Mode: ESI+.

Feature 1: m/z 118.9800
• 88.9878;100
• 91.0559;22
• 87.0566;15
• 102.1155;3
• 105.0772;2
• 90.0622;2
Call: Reads as inorganic or metal-containing ion. A better scan would help confirm this. RT 682 s.

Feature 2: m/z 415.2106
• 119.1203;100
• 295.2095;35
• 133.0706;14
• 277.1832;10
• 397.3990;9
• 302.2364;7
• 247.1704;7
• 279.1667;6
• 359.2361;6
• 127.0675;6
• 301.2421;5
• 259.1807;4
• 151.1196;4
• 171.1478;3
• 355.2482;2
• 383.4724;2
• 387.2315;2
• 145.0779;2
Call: Best ion formula, uncertain: C24H31O6+. A better scan would help confirm this. Much of the strong signal is not assigned to this ion. RT 689 s.

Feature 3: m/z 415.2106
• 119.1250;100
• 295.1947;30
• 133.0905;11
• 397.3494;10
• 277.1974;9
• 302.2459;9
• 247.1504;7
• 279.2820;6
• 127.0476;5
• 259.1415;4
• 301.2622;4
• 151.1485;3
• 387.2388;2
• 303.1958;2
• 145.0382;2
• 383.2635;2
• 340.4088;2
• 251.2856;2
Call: Best ion formula, uncertain: C22H32NaO6+. A better scan would help confirm this. Much of the strong signal is not assigned to this ion. RT 684 s.

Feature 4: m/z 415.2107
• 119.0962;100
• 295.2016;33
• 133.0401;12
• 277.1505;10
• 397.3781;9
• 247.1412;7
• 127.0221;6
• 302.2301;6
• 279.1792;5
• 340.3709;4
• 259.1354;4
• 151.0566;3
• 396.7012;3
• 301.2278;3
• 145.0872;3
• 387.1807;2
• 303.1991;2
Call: Best ion formula, uncertain: C24H31O6+. A better scan would help confirm this. Much of the strong signal is not assigned to this ion. RT 682 s.

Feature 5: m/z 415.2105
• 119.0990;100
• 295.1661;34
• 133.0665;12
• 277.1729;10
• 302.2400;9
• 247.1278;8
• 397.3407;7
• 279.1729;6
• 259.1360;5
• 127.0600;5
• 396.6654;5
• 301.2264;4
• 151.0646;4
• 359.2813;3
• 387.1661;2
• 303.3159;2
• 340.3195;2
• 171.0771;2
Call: Best ion formula, uncertain: C24H31O6+. A better scan would help confirm this. Much of the strong signal is not assigned to this ion. RT 686 s.

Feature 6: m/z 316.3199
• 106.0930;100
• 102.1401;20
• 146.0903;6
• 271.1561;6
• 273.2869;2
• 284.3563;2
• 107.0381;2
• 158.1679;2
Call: Best ion formula, uncertain: C19H42NO2+. A better scan would help confirm this. Much of the strong signal is not assigned to this ion. RT 684 s.

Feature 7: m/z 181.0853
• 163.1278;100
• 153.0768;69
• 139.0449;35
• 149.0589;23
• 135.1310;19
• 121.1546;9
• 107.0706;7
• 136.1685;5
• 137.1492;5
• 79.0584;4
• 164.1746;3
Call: Best ion formula, uncertain: C10H13O3+. A better scan would help confirm this. Much of the strong signal is not assigned to this ion. RT 682 s.

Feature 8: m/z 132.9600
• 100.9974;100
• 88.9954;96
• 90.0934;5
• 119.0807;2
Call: Reads as inorganic or metal-containing ion. A better scan would help confirm this. RT 687 s.

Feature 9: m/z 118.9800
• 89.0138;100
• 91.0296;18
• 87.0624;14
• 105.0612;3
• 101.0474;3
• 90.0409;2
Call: Reads as inorganic or metal-containing ion. A better scan would help confirm this. RT 689 s.

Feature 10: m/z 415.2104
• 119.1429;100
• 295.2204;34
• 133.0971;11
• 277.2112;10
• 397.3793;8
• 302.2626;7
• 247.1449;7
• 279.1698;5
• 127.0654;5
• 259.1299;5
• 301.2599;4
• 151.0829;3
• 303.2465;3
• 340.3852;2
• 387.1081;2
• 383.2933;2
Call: Best ion formula, uncertain: C22H32NaO6+. A better scan would help confirm this. Much of the strong signal is not assigned to this ion. RT 685 s.

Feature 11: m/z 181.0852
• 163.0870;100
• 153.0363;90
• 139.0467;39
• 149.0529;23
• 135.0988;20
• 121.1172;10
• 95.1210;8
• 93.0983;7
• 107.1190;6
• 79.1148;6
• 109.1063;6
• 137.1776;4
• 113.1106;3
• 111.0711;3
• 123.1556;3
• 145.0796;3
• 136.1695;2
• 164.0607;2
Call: Best ion formula, uncertain: C10H13O3+. A better scan would help confirm this. Much of the strong signal is not assigned to this ion. RT 681 s.

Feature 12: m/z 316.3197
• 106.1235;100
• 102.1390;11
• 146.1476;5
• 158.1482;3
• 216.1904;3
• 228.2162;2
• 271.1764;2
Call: Best ion formula, uncertain: C19H42NO2+. A better scan would help confirm this. Much of the strong signal is not assigned to this ion. RT 681 s.

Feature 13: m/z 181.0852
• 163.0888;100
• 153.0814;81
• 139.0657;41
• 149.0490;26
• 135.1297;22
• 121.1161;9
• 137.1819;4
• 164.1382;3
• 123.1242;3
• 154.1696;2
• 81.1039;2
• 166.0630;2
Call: Best ion formula, uncertain: C10H13O3+. A better scan would help confirm this. Much of the strong signal is not assigned to this ion. RT 681 s.

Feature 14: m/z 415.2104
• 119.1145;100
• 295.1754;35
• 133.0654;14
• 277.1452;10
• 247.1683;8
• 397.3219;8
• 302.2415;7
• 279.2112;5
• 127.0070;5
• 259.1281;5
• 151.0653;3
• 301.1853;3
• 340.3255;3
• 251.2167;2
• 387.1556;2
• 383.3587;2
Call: Best ion formula, uncertain: C24H31O6+. A better scan would help confirm this. Much of the strong signal is not assigned to this ion. RT 683 s.

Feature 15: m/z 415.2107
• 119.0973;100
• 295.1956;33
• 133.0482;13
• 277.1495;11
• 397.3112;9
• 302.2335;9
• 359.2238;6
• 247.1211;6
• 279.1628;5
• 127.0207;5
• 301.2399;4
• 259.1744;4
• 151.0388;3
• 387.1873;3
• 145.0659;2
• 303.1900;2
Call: Best ion formula, uncertain: C24H31O6+. A better scan would help confirm this. Much of the strong signal is not assigned to this ion. RT 688 s.

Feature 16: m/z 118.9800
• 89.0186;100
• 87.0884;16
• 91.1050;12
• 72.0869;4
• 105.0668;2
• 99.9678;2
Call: Reads as inorganic or metal-containing ion. A better scan would help confirm this. RT 684 s.

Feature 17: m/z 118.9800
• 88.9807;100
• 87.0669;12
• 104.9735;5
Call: Reads as inorganic or metal-containing ion. A better scan would help confirm this. RT 683 s.

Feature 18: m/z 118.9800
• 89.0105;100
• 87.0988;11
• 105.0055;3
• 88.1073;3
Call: Reads as inorganic or metal-containing ion. A better scan would help confirm this. RT 681 s.

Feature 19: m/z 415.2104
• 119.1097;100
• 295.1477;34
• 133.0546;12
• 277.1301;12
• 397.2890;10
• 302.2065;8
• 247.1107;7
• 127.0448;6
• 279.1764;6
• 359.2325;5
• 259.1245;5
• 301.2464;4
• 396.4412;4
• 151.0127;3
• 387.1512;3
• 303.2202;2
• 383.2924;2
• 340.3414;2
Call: Best ion formula, uncertain: C24H31O6+. A better scan would help confirm this. Much of the strong signal is not assigned to this ion. RT 687 s.

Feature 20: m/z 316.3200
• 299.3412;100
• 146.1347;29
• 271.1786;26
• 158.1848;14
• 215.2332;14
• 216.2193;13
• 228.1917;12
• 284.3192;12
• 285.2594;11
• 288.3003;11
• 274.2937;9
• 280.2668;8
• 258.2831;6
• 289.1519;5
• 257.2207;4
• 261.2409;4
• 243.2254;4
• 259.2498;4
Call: Best ion formula, uncertain: C19H42NO2+. A better scan would help confirm this. Much of the strong signal is not assigned to this ion. RT 686 s.

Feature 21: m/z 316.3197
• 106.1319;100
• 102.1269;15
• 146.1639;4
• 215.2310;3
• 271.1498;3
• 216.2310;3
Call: Best ion formula, uncertain: C19H42NO2+. A better scan would help confirm this. Much of the strong signal is not assigned to this ion. RT 683 s.

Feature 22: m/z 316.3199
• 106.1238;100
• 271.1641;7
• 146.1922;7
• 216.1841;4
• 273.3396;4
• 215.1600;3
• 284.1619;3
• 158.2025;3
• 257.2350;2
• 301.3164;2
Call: Best ion formula, uncertain: C19H42NO2+. A better scan would help confirm this. Much of the strong signal is not assigned to this ion. RT 685 s.

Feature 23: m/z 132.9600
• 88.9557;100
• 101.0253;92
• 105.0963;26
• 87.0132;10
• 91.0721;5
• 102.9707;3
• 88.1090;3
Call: Reads as inorganic or metal-containing ion. A better scan would help confirm this. RT 688 s.

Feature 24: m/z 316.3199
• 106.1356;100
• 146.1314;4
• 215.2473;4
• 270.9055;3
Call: Best ion formula, uncertain: C19H42NO2+. A better scan would help confirm this. Much of the strong signal is not assigned to this ion. RT 682 s.

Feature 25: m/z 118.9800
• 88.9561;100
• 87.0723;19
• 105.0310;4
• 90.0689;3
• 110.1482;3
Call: Reads as inorganic or metal-containing ion. A better scan would help confirm this. RT 686 s.

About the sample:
Species: Homo sapiens
Mass spectrometer: LTQ Orbitrap Velos (Thermo Scientific)
Material: maternal plasma
Title: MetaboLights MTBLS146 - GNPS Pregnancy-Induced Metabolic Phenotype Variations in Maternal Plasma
